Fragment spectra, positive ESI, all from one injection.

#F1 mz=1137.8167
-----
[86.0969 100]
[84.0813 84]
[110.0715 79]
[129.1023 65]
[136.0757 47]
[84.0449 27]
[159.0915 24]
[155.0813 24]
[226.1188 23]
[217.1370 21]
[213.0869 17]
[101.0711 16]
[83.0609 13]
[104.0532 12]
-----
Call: By mass alone: 110.0715 C5H8N3+, 101.0711 C4H9N2O+, 86.0969 C5H12N+, 84.0813 C5H10N+, 84.0449 C4H6NO+, 83.0609 C4H7N2+. No confident formula. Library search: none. Elutes at 400 s.

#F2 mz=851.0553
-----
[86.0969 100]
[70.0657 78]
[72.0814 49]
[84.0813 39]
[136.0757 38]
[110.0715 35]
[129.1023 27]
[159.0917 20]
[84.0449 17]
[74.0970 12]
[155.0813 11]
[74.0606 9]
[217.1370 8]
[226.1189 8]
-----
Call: By mass alone: 110.0715 C5H8N3+, 86.0969 C5H12N+, 84.0813 C5H10N+, 84.0449 C4H6NO+, 74.0970 C4H12N+, 74.0606 C3H8NO+, 72.0814 C4H10N+, 70.0657 C4H8N+. No confident formula. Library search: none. Elutes at 401 s.

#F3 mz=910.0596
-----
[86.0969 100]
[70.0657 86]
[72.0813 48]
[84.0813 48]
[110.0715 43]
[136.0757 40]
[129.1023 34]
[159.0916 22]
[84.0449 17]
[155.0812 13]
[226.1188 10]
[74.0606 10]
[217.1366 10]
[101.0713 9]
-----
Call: By mass alone: 110.0715 C5H8N3+, 101.0713 C4H9N2O+, 86.0969 C5H12N+, 84.0813 C5H10N+, 84.0449 C4H6NO+, 74.0606 C3H8NO+, 72.0813 C4H10N+, 70.0657 C4H8N+. No confident formula. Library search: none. Elutes at 401 s.

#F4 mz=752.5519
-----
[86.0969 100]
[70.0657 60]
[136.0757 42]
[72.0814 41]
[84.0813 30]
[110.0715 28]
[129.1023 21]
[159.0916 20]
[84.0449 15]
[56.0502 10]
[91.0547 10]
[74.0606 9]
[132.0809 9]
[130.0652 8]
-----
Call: By mass alone: 110.0715 C5H8N3+, 91.0547 C7H7+, 86.0969 C5H12N+, 84.0813 C5H10N+, 84.0449 C4H6NO+, 74.0606 C3H8NO+, 72.0814 C4H10N+, 70.0657 C4H8N+, 56.0502 C3H6N+. Formula candidates: C40H74N5O8+ (score 0.10, explains 91%). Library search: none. Elutes at 406 s.

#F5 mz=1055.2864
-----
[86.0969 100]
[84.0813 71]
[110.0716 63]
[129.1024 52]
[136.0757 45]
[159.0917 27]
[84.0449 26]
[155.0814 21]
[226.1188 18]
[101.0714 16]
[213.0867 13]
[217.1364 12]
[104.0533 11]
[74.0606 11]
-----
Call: By mass alone: 110.0716 C5H8N3+, 101.0714 C4H9N2O+, 86.0969 C5H12N+, 84.0813 C5H10N+, 84.0449 C4H6NO+, 74.0606 C3H8NO+. No confident formula. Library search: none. Elutes at 408 s.

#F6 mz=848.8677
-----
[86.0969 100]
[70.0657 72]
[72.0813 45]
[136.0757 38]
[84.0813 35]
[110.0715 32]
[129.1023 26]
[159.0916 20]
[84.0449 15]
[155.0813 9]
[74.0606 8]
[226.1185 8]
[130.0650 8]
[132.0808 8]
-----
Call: By mass alone: 110.0715 C5H8N3+, 86.0969 C5H12N+, 84.0813 C5H10N+, 84.0449 C4H6NO+, 74.0606 C3H8NO+, 72.0813 C4H10N+, 70.0657 C4H8N+. No confident formula. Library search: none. Elutes at 416 s.

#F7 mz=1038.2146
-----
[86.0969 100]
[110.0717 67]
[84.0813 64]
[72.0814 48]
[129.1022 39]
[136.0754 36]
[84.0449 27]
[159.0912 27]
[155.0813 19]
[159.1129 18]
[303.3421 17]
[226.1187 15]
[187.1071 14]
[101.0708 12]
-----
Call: By mass alone: 159.1129 C7H15N2O2+, 110.0717 C5H8N3+, 101.0708 C4H9N2O+, 86.0969 C5H12N+, 84.0813 C5H10N+, 84.0449 C4H6NO+, 72.0814 C4H10N+. No confident formula. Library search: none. Elutes at 416 s.

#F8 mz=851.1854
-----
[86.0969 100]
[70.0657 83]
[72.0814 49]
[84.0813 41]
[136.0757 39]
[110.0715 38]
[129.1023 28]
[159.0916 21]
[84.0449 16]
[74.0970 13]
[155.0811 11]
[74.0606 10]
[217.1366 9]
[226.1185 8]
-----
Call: By mass alone: 110.0715 C5H8N3+, 86.0969 C5H12N+, 84.0813 C5H10N+, 84.0449 C4H6NO+, 74.0970 C4H12N+, 74.0606 C3H8NO+, 72.0814 C4H10N+, 70.0657 C4H8N+. No confident formula. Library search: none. Elutes at 422 s.

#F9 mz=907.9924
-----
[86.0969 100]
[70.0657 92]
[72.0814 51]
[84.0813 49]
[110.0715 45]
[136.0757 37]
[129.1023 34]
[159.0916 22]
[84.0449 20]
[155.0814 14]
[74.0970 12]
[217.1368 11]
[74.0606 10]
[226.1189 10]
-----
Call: By mass alone: 110.0715 C5H8N3+, 86.0969 C5H12N+, 84.0813 C5H10N+, 84.0449 C4H6NO+, 74.0970 C4H12N+, 74.0606 C3H8NO+, 72.0814 C4H10N+, 70.0657 C4H8N+. No confident formula. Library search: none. Elutes at 423 s.

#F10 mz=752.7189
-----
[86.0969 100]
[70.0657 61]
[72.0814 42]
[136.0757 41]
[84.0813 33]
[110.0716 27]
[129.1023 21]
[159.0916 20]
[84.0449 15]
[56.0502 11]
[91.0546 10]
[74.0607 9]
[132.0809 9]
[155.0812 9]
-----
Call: By mass alone: 110.0716 C5H8N3+, 91.0546 C7H7+, 86.0969 C5H12N+, 84.0813 C5H10N+, 84.0449 C4H6NO+, 74.0607 C3H8NO+, 72.0814 C4H10N+, 70.0657 C4H8N+, 56.0502 C3H6N+. No confident formula. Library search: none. Elutes at 429 s.

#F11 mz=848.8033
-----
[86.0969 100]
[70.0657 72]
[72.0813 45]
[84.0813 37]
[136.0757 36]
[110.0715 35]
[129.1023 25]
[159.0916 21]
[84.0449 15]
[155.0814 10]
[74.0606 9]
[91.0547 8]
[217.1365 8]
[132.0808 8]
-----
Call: By mass alone: 110.0715 C5H8N3+, 91.0547 C7H7+, 86.0969 C5H12N+, 84.0813 C5H10N+, 84.0449 C4H6NO+, 74.0606 C3H8NO+, 72.0813 C4H10N+, 70.0657 C4H8N+. No confident formula. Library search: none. Elutes at 430 s.

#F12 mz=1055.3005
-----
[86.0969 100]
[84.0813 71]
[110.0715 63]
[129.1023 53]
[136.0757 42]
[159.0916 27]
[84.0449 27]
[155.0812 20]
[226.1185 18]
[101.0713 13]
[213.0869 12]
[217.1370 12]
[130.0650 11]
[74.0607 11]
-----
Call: By mass alone: 110.0715 C5H8N3+, 101.0713 C4H9N2O+, 86.0969 C5H12N+, 84.0813 C5H10N+, 84.0449 C4H6NO+, 74.0607 C3H8NO+. No confident formula. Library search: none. Elutes at 431 s.

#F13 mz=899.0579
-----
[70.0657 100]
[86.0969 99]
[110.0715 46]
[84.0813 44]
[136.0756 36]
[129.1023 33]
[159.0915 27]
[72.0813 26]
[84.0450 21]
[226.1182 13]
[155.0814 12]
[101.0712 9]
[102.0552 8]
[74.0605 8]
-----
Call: By mass alone: 110.0715 C5H8N3+, 102.0552 C4H8NO2+, 101.0712 C4H9N2O+, 86.0969 C5H12N+, 84.0813 C5H10N+, 84.0450 C4H6NO+, 74.0605 C3H8NO+, 72.0813 C4H10N+, 70.0657 C4H8N+. No confident formula. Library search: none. Elutes at 435 s.

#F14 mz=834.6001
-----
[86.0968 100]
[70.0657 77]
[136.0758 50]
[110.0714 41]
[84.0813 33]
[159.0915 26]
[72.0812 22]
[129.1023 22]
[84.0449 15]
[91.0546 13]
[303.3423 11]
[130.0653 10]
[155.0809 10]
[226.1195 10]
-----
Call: By mass alone: 110.0714 C5H8N3+, 91.0546 C7H7+, 86.0968 C5H12N+, 84.0813 C5H10N+, 84.0449 C4H6NO+, 72.0812 C4H10N+, 70.0657 C4H8N+. No confident formula. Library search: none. Elutes at 435 s.

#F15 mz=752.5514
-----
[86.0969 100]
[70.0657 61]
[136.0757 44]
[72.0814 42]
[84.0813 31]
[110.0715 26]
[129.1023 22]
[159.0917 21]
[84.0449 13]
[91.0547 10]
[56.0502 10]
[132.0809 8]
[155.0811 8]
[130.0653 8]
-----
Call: By mass alone: 110.0715 C5H8N3+, 91.0547 C7H7+, 86.0969 C5H12N+, 84.0813 C5H10N+, 84.0449 C4H6NO+, 72.0814 C4H10N+, 70.0657 C4H8N+, 56.0502 C3H6N+. No confident formula. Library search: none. Elutes at 437 s.

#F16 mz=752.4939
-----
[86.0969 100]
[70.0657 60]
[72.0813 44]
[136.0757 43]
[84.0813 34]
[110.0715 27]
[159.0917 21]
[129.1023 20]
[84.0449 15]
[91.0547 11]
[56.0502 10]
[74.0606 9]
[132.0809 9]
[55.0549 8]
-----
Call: By mass alone: 110.0715 C5H8N3+, 91.0547 C7H7+, 86.0969 C5H12N+, 84.0813 C5H10N+, 84.0449 C4H6NO+, 74.0606 C3H8NO+, 72.0813 C4H10N+, 70.0657 C4H8N+, 56.0502 C3H6N+, 55.0549 C4H7+. No confident formula. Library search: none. Elutes at 438 s.

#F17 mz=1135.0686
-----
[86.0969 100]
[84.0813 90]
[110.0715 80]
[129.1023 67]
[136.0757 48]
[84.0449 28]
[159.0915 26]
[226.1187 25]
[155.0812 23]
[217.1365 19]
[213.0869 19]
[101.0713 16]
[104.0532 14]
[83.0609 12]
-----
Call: By mass alone: 110.0715 C5H8N3+, 101.0713 C4H9N2O+, 86.0969 C5H12N+, 84.0813 C5H10N+, 84.0449 C4H6NO+, 83.0609 C4H7N2+. No confident formula. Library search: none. Elutes at 439 s.

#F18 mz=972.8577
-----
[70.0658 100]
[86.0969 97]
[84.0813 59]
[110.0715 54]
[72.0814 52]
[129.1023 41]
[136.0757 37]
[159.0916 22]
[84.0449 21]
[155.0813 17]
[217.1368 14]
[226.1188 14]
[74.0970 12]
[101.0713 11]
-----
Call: By mass alone: 110.0715 C5H8N3+, 101.0713 C4H9N2O+, 86.0969 C5H12N+, 84.0813 C5H10N+, 84.0449 C4H6NO+, 74.0970 C4H12N+, 72.0814 C4H10N+, 70.0658 C4H8N+. No confident formula. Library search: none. Elutes at 440 s.

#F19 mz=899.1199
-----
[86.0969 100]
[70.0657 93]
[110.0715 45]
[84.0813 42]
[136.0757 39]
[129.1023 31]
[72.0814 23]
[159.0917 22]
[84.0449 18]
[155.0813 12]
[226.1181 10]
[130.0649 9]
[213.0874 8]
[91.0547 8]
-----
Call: By mass alone: 110.0715 C5H8N3+, 91.0547 C7H7+, 86.0969 C5H12N+, 84.0813 C5H10N+, 84.0449 C4H6NO+, 72.0814 C4H10N+, 70.0657 C4H8N+. No confident formula. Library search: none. Elutes at 440 s.

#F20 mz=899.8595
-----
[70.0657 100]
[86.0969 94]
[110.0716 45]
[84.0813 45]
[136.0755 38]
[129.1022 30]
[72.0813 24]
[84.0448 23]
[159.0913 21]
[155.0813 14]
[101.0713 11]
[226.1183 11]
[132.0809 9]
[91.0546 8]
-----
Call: By mass alone: 110.0716 C5H8N3+, 101.0713 C4H9N2O+, 91.0546 C7H7+, 86.0969 C5H12N+, 84.0813 C5H10N+, 84.0448 C4H6NO+, 72.0813 C4H10N+, 70.0657 C4H8N+. No confident formula. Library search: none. Elutes at 441 s.

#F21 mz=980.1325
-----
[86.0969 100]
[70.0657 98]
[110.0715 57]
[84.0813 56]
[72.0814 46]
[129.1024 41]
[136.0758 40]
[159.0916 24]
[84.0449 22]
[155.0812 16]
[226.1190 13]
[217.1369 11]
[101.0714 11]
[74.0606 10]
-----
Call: By mass alone: 110.0715 C5H8N3+, 101.0714 C4H9N2O+, 86.0969 C5H12N+, 84.0813 C5H10N+, 84.0449 C4H6NO+, 74.0606 C3H8NO+, 72.0814 C4H10N+, 70.0657 C4H8N+. No confident formula. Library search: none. Elutes at 441 s.

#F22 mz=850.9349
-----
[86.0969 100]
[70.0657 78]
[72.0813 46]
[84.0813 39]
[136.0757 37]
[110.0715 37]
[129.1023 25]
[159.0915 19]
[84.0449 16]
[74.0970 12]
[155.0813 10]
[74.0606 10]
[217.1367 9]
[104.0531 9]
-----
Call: By mass alone: 110.0715 C5H8N3+, 86.0969 C5H12N+, 84.0813 C5H10N+, 84.0449 C4H6NO+, 74.0970 C4H12N+, 74.0606 C3H8NO+, 72.0813 C4H10N+, 70.0657 C4H8N+. No confident formula. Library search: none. Elutes at 443 s.

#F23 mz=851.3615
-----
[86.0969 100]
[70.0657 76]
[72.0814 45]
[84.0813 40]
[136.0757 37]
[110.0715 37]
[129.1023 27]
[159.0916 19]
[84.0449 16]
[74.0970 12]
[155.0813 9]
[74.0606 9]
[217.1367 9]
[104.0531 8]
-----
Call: By mass alone: 110.0715 C5H8N3+, 86.0969 C5H12N+, 84.0813 C5H10N+, 84.0449 C4H6NO+, 74.0970 C4H12N+, 74.0606 C3H8NO+, 72.0814 C4H10N+, 70.0657 C4H8N+. No confident formula. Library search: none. Elutes at 443 s.

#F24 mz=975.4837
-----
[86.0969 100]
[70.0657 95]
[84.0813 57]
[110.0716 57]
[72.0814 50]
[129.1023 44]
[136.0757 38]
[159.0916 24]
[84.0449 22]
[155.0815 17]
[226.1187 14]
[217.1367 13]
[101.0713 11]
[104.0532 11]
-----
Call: By mass alone: 110.0716 C5H8N3+, 101.0713 C4H9N2O+, 86.0969 C5H12N+, 84.0813 C5H10N+, 84.0449 C4H6NO+, 72.0814 C4H10N+, 70.0657 C4H8N+. No confident formula. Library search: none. Elutes at 446 s.

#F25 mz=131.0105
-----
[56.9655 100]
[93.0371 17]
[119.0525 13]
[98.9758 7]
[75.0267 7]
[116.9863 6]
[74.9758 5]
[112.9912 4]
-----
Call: Best ion formula, uncertain: C3H8KO3+. This ion alone may not settle the call. Much of the strong signal is not assigned to this ion. Elutes at 446 s.

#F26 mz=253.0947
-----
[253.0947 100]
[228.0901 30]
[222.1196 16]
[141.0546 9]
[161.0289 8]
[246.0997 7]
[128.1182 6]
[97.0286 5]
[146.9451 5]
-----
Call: By mass alone: 128.1182 C6H14N3+, 97.0286 C5H5O2+. No confident formula. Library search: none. Elutes at 448 s.

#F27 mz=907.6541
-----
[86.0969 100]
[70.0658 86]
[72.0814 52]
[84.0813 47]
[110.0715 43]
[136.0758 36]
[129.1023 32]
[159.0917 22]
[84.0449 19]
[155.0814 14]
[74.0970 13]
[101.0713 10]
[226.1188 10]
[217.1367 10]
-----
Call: By mass alone: 110.0715 C5H8N3+, 101.0713 C4H9N2O+, 86.0969 C5H12N+, 84.0813 C5H10N+, 84.0449 C4H6NO+, 74.0970 C4H12N+, 72.0814 C4H10N+, 70.0658 C4H8N+. No confident formula. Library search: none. Elutes at 451 s.

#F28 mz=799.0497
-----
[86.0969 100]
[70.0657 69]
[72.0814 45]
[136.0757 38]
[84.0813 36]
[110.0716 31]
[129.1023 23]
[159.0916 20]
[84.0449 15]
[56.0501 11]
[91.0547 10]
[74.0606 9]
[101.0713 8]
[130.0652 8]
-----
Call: By mass alone: 110.0716 C5H8N3+, 101.0713 C4H9N2O+, 91.0547 C7H7+, 86.0969 C5H12N+, 84.0813 C5H10N+, 84.0449 C4H6NO+, 74.0606 C3H8NO+, 72.0814 C4H10N+, 70.0657 C4H8N+, 56.0501 C3H6N+. No confident formula. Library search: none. Elutes at 451 s.

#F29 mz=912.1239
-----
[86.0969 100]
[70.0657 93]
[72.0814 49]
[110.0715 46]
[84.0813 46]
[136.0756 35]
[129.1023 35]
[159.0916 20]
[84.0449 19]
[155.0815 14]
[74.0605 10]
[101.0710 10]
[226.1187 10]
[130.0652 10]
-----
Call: By mass alone: 110.0715 C5H8N3+, 101.0710 C4H9N2O+, 86.0969 C5H12N+, 84.0813 C5H10N+, 84.0449 C4H6NO+, 74.0605 C3H8NO+, 72.0814 C4H10N+, 70.0657 C4H8N+. No confident formula. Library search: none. Elutes at 453 s.

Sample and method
Acquired on: Q Exactive HF
Run type: blank
Project: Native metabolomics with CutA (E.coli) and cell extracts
